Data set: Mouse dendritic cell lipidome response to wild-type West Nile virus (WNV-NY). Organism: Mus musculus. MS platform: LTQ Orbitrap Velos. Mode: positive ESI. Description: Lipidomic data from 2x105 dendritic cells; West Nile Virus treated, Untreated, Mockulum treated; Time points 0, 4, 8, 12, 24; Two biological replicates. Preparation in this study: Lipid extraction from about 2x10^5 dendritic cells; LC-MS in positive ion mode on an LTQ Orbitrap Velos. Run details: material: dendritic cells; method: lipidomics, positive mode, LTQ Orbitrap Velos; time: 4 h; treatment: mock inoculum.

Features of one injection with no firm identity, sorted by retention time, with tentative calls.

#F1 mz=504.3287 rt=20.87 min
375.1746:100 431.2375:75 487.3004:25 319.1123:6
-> Best ion formula, uncertain: C29H47NO4P+. (p = 0.59).
Candidates for C29H43O4P [M+NH4]+, with the chance of each: 0.47 CC(C)(C)c1cc2c(c(C(C)(C)C)c1)OP(=O)(O)Oc1c(cc(C(C)(C)C)cc1C(C)(C)C)C2; 0.53 other
Peaks: 487.3004 C29H44O4P+ loss of NH3; 431.2375 C25H36O4P+ loss of C4H11N; 375.1746 C21H28O4P+; 319.1123 C17H20O4P+

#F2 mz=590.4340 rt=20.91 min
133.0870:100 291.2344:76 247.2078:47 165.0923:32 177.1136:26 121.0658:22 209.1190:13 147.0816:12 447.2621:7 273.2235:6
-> Tentatively CCCCCCCCCc1ccc(OCCOCCOCCOCCOCCOCCOCCOCCO)cc1 or a related isomer (C31H56O9, [M+NH4]+). (p = 0.52).
Candidates for C31H56O9 [M+NH4]+, with the chance of each: 0.32 CCCCCCCCCc1ccc(OCCOCCOCCOCCOCCOCCOCCOCCO)cc1; 0.06 CCCCCCC(C)(C)c1ccc(OCCOCCOCCOCCOCCOCCOCCOCCO)cc1; 0.04 CCC(C)CCC(CC)c1ccc(OCCOCCOCCOCCOCCOCCOCCOCCO)cc1; 0.04 CCCCC(CCCC)c1ccc(OCCOCCOCCOCCOCCOCCOCCOCCO)cc1; 0.03 CCCCCC(C)(CC)c1ccc(OCCOCCOCCOCCOCCOCCOCCOCCO)cc1; 0.51 other
Peaks: 447.2621 C22H39O9+; 291.2344 C19H31O2+; 273.2235 C19H29O+; 247.2078 C17H27O+; 209.1190 C12H17O3+; 165.0923 C10H13O2+; 147.0816 C10H11O+; 121.0658 C8H9O+

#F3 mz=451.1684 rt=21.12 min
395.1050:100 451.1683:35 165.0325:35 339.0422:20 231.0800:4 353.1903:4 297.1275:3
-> Best ion formula, uncertain: C19H33O8P2+. (p = 0.51).
Peaks: 451.1683 C19H33O8P2+ precursor; 395.1050 C15H25O8P2+ loss of C4H8; 339.0422 C11H17O8P2+; 165.0325 C5H10O4P+

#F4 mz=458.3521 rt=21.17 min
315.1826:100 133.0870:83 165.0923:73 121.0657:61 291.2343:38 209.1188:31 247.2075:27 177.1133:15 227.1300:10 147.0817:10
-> Tentatively CCCCCCC(C)(C)c1ccc(OCCOCCOCCOCCOCCO)cc1 or a related isomer (C25H44O6, [M+NH4]+). Class: Benzene and substituted derivatives. (p = 0.52).
Candidates for C25H44O6 [M+NH4]+, with the chance of each: 0.39 CCCCCCC(C)(C)c1ccc(OCCOCCOCCOCCOCCO)cc1; 0.11 CCCCCCCCCc1ccc(OCCOCCOCCOCCOCCO)cc1; 0.04 CCCCCC(C)(CC)c1ccc(OCCOCCOCCOCCOCCO)cc1; 0.04 CCC(C)CCC(CC)c1ccc(OCCOCCOCCOCCOCCO)cc1; 0.42 other
Peaks: 315.1826 C16H27O6+; 247.2075 C17H27O+; 227.1300 C12H19O4+; 209.1188 C12H17O3+; 165.0923 C10H13O2+; 147.0817 C10H11O+; 121.0657 C8H9O+

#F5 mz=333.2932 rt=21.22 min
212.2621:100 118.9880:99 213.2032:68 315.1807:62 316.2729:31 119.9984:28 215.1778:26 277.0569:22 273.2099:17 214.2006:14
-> Composition C21H37N2O+; not identified further. A better scan would help confirm this.

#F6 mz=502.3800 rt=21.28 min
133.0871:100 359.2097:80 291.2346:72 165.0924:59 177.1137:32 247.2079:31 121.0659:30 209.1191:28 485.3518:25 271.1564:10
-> Tentatively CCCCCCCCCc1ccc(OCCOCCOCCOCCOCCOCCO)cc1 or a related isomer (C27H48O7, [M+NH4]+). Class: Benzene and substituted derivatives. (p = 0.52).
Candidates for C27H48O7 [M+NH4]+, with the chance of each: 0.37 CCCCCCCCCc1ccc(OCCOCCOCCOCCOCCOCCO)cc1; 0.29 CCCCCCC(C)(C)c1ccc(OCCOCCOCCOCCOCCOCCO)cc1; 0.04 CCC(C)CCC(CC)c1ccc(OCCOCCOCCOCCOCCOCCO)cc1; 0.30 other
Peaks: 485.3518 C27H49O7+ loss of NH3; 359.2097 C18H31O7+; 271.1564 C14H23O5+; 247.2079 C17H27O+; 209.1191 C12H17O3+; 165.0924 C10H13O2+; 121.0659 C8H9O+

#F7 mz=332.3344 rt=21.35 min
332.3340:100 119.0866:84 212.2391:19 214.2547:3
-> Likely dodecyl-[(4-ethylphenyl)methyl]-dimethylazanium, CCCCCCCCCCCC[N+](C)(C)Cc1ccc(CC)cc1 or a close isomer (C23H42N, [M]+). (p = 0.72).
Candidates for C23H42N [M]+, with the chance of each: 0.72 dodecyl-[(4-ethylphenyl)methyl]-dimethylazanium, CCCCCCCCCCCC[N+](C)(C)Cc1ccc(CC)cc1; 0.28 other
Peaks: 332.3340 C23H42N+ precursor; 212.2391 C14H30N+; 119.0866 C9H11+

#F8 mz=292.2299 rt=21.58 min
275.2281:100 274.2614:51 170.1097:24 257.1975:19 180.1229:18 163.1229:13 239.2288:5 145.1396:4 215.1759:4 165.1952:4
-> Best ion formula, uncertain: C18H30NO2+. Much of the strong signal is not assigned to this ion.

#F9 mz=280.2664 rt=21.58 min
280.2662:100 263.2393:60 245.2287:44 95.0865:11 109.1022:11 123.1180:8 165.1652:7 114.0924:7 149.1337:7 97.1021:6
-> Tentatively the lipid FA 18:2 amide (C18H33NO, [M+H]+). (p = 0.64).
Peaks: 280.2662 C18H34NO+ precursor; 263.2393 C18H31O+ loss of NH3; 245.2287 C18H29+ loss of H2O + NH3; 165.1652 C12H21+; 149.1337 C11H17+; 123.1180 C9H15+; 114.0924 C6H12NO+; 109.1022 C8H13+; 97.1021 C7H13+; 95.0865 C7H11+

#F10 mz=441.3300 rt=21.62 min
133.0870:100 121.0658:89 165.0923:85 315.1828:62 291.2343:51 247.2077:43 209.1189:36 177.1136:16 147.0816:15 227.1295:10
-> Small ions: 133.0870 C6H13O3+, 121.0658 C8H9O+. Commonly read as 133.0870 (polyethylene glycol unit), though other structures fit. No confident formula. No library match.

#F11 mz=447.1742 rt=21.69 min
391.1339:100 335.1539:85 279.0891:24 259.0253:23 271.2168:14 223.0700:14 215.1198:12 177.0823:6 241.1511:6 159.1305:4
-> Tentative formulas, best first: C21H27N4O5S+ (score 0.10, explains 66%). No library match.

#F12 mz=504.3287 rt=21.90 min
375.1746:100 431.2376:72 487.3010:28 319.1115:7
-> Best ion formula, uncertain: C29H47NO4P+. (p = 0.59).
Candidates for C29H43O4P [M+NH4]+, with the chance of each: 0.47 CC(C)(C)c1cc2c(c(C(C)(C)C)c1)OP(=O)(O)Oc1c(cc(C(C)(C)C)cc1C(C)(C)C)C2; 0.53 other
Peaks: 487.3010 C29H44O4P+ loss of NH3; 431.2376 C25H36O4P+ loss of C4H11N; 375.1746 C21H28O4P+; 319.1115 C17H20O4P+

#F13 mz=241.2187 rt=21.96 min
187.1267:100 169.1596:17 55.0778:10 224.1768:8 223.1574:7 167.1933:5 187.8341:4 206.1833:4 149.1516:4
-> Composition C15H29O2+; not identified further. A better scan would help confirm this. Much of the strong signal is not assigned to this ion.

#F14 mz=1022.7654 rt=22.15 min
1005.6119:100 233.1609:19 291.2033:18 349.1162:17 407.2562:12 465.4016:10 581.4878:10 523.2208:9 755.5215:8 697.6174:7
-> Best ion formula, uncertain: C51H108NO18+. A better scan would help confirm this. Much of the strong signal is not assigned to this ion.

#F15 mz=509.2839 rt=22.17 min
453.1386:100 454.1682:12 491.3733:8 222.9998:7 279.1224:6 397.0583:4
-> Composition C29H43NaO4P+; not identified further. Another ion of the same compound would help confirm this.

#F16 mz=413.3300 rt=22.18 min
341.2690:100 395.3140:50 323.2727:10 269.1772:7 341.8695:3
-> Best ion formula, uncertain: C24H45O5+. A better scan would help confirm this.

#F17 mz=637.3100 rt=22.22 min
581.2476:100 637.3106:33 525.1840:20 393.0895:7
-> Losses from the precursor: C4H8 to 581.2476. Tentative formulas, best first: C29H49O15+ (score 0.39, explains 100%); C27H50NaO15+ (score 0.17, explains 95%). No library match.

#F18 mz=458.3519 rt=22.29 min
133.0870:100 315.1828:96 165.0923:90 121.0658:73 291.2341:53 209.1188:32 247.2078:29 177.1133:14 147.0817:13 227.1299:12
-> Tentatively CCCCCCC(C)(C)c1ccc(OCCOCCOCCOCCOCCO)cc1 or a related isomer (C25H44O6, [M+NH4]+). Class: Benzene and substituted derivatives. (p = 0.52).
Candidates for C25H44O6 [M+NH4]+, with the chance of each: 0.26 CCCCCCC(C)(C)c1ccc(OCCOCCOCCOCCOCCO)cc1; 0.11 CCCCCCCCCc1ccc(OCCOCCOCCOCCOCCO)cc1; 0.04 CCCCCC(C)(CC)c1ccc(OCCOCCOCCOCCOCCO)cc1; 0.04 CCC(C)CCC(CC)c1ccc(OCCOCCOCCOCCOCCO)cc1; 0.55 other
Peaks: 315.1828 C16H27O6+; 247.2078 C17H27O+; 227.1299 C12H19O4+; 209.1188 C12H17O3+; 165.0923 C10H13O2+; 147.0817 C10H11O+; 121.0658 C8H9O+

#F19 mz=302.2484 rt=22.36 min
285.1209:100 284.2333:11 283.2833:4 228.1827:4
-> Best ion formula, uncertain: C18H33NNaO+. Another ion of the same compound would help confirm this.

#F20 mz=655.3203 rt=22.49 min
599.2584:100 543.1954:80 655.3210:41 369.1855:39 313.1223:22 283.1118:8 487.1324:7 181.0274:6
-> Losses from the precursor: C4H8 to 599.2584. Tentative formulas, best first: C40H44N2NaO5+ (score 0.64, explains 94%). Top candidate: [M+Na]+ of C40H44N2O5. Under C40H44N2NaO5+: fragment formulas: 599.2584 C36H36N2NaO5+, 543.1954 C32H28N2NaO5+, 369.1855 C24H26NaO2+, 313.1223 C20H18NaO2+, 283.1118 C19H16NaO+, 181.0274 C10H6NaO2+. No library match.

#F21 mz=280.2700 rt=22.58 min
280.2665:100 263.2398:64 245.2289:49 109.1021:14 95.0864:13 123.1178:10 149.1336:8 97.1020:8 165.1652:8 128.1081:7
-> No confident formula. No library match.

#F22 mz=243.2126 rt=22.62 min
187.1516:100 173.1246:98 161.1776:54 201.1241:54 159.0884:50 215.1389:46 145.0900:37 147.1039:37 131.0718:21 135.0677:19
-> No confident formula. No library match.

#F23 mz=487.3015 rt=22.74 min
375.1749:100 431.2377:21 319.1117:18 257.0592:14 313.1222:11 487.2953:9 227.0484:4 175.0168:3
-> Ion C29H44O4P+, likely [M+H]+ of C29H43O4P; structure open. Class: Organic phosphoric acids and derivatives. (p = 0.90).
Candidates for C29H43O4P [M+H]+, with the chance of each: 0.53 CC(C)(C)c1cc2c(c(C(C)(C)C)c1)OP(=O)(O)Oc1c(cc(C(C)(C)C)cc1C(C)(C)C)C2; 0.04 CC(C)(C)c1ccc2c(C(C)(C)C)c1Cc1c(C(C)(C)C)ccc(c1C(C)(C)C)OP(=O)(O)O2; 0.04 COP1(=O)Oc2c(cc(C(C)(C)C)cc2C(C)(C)C)-c2cc(C(C)(C)C)cc(C(C)(C)C)c2O1; 0.04 CC(C)(C)c1cc2c(c(C(C)(C)C)c1)Cc1c(cc(C(C)(C)C)cc1C(C)(C)C)OP(=O)(O)O2; 0.35 other
Peaks: 487.2953 C29H44O4P+ precursor; 431.2377 C25H36O4P+ loss of C4H8; 375.1749 C21H28O4P+; 319.1117 C17H20O4P+; 227.0484 C10H12O4P+

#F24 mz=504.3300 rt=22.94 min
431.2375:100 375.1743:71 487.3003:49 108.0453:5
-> Best ion formula, uncertain: C29H47NO4P+. (p = 0.59).
Candidates for C29H43O4P [M+NH4]+, with the chance of each: 0.47 CC(C)(C)c1cc2c(c(C(C)(C)C)c1)OP(=O)(O)Oc1c(cc(C(C)(C)C)cc1C(C)(C)C)C2; 0.53 other
Peaks: 487.3003 C29H44O4P+ loss of NH3; 431.2375 C25H36O4P+ loss of C4H11N; 375.1743 C21H28O4P+

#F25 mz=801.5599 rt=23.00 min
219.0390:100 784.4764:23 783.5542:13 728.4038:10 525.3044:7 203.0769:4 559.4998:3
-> Best ion formula, uncertain: C48H73N4O6+. A better scan would help confirm this.

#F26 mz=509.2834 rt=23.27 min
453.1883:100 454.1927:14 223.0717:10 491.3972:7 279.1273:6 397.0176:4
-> Best ion formula, uncertain: C29H43NaO4P+. Another ion of the same compound would help confirm this.

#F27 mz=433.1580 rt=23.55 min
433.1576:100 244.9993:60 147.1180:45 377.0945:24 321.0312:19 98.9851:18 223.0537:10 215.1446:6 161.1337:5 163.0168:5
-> Losses from the precursor: C4H8 to 377.0945. Small ions: 161.1337 C12H17+, 147.1180 C11H15+. Tentative formulas, best first: C19H31O7P2+ (score 0.29, explains 98%). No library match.

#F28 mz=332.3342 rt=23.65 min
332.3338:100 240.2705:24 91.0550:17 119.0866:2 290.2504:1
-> Tentatively Benzyl-dimethyl-tetradecylammonium, CCCCCCCCCCCCCC[N+](C)(C)Cc1ccccc1 or a related isomer (C23H42N, [M]+). Class: Benzene and substituted derivatives. (p = 0.59).
Candidates for C23H42N [M]+, with the chance of each: 0.59 Benzyl-dimethyl-tetradecylammonium, CCCCCCCCCCCCCC[N+](C)(C)Cc1ccccc1; 0.41 other
Peaks: 332.3338 C23H42N+ precursor; 240.2705 C16H34N+ loss of C7H8; 119.0866 C9H11+; 91.0550 C7H7+

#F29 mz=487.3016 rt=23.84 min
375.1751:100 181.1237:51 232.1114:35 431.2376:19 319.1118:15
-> Ion C29H44O4P+, likely [M+H]+ of C29H43O4P; structure open. (p = 0.72).
Candidates for C29H43O4P [M+H]+, with the chance of each: 0.35 CC(C)(C)c1cc2c(c(C(C)(C)C)c1)OP(=O)(O)Oc1c(cc(C(C)(C)C)cc1C(C)(C)C)C2; 0.65 other
Peaks: 431.2376 C25H36O4P+ loss of C4H8; 375.1751 C21H28O4P+; 319.1118 C17H20O4P+

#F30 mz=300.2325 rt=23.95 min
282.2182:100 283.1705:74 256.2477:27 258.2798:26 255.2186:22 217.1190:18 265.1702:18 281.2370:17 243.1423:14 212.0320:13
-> Composition C18H31NNaO+; not identified further. Another ion of the same compound would help confirm this.

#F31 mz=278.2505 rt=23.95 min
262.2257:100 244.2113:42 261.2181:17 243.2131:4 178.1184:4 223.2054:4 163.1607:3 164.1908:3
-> Composition C18H32NO+; not identified further. A better scan would help confirm this. Much of the strong signal is not assigned to this ion.

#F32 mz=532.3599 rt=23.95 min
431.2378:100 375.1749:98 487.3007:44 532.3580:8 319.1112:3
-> Losses from the precursor: C2H7N to 487.3007. Tentative formulas, best first: C31H51NO4P+ (score 0.39, explains 100%). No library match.

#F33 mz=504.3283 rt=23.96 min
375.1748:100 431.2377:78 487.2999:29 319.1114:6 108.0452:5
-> Best ion formula, uncertain: C29H47NO4P+. (p = 0.59).
Candidates for C29H43O4P [M+NH4]+, with the chance of each: 0.47 CC(C)(C)c1cc2c(c(C(C)(C)C)c1)OP(=O)(O)Oc1c(cc(C(C)(C)C)cc1C(C)(C)C)C2; 0.53 other
Peaks: 487.2999 C29H44O4P+ loss of NH3; 431.2377 C25H36O4P+ loss of C4H11N; 375.1748 C21H28O4P+; 319.1114 C17H20O4P+

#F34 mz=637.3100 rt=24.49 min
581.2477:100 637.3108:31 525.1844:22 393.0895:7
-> Losses from the precursor: C4H8 to 581.2477. Tentative formulas, best first: C33H49O10S+ (score 0.56, explains 100%). Top candidate: [M+H]+ of C33H48O10S. Under C33H49O10S+: main product ions: 581.2477 C29H41O10S+, 525.1844 C25H33O10S+, 393.0895 C15H21O10S+. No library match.
